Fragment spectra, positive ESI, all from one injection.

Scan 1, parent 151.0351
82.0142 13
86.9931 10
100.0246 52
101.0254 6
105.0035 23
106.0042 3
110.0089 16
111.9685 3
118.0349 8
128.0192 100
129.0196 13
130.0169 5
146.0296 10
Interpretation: Reads as magnesium adduct ion (MgC5H7N2O2+). Observed at 27 s.

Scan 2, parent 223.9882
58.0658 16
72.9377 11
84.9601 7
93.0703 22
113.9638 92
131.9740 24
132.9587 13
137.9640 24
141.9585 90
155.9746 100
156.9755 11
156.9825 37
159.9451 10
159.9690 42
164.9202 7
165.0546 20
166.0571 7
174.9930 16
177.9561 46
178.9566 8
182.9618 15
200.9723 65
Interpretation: Reads as inorganic or metal-containing ion. Observed at 31 s.

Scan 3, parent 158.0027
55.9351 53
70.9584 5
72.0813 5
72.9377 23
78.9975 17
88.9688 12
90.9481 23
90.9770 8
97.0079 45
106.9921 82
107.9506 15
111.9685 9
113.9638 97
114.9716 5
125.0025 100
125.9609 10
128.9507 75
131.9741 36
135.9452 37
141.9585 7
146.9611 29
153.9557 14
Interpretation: Reads as inorganic or metal-containing ion. This scan alone may not settle the call. Observed at 32 s.

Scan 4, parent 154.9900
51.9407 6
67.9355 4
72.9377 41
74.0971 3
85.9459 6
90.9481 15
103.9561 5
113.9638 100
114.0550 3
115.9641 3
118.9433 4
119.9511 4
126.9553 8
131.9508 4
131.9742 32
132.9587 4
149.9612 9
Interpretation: Reads as inorganic or metal-containing ion. Observed at 27 s.

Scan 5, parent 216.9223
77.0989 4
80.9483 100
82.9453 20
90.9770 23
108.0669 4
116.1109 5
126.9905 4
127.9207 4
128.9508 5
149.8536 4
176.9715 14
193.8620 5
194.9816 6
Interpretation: Reads as salt cluster ion (C2O2ClF3Na3+). Observed at 29 s.

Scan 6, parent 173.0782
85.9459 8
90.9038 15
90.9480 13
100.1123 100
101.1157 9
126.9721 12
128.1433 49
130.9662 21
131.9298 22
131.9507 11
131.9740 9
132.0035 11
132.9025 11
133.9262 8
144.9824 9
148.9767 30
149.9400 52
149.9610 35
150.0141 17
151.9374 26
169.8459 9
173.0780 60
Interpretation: The ion is C6H14NaO4+. Another ion of the same compound would help confirm this. Some main peaks are unassigned, so the spectrum may be mixed. Observed at 23 s.

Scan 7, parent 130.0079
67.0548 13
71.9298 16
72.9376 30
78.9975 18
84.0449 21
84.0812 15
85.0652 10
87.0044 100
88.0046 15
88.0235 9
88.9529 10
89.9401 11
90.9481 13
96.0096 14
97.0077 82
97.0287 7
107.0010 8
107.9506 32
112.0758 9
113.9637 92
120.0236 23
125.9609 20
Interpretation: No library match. No formula scored well. Observed at 24 s.

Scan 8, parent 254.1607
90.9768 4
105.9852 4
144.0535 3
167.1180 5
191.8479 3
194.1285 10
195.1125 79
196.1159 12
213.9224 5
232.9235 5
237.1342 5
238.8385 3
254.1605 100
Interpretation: [M+H]+ of C11H19N5O2; a weak lead is Verpacamide A, NC(N)=NCCCC1NC(=O)C2CCCN2C1=O or something close to it. Observed at 24 s.
Peaks:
- 167.1180: C9H15N2O+ (C2H5N3O lost)
- 194.1285: C10H16N3O+ (CH4N2O lost)
- 195.1125: C10H15N2O2+ (CH5N3 lost)
- 237.1342: C11H17N4O2+ (NH3 lost)
- 254.1605: C11H20N5O2+ precursor
Structure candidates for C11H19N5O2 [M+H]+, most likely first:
- Verpacamide A, NC(N)=NCCCC1NC(=O)C2CCCN2C1=O 61%
- other 39%

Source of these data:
MS platform: Q Exactive
Run type: blank
Project: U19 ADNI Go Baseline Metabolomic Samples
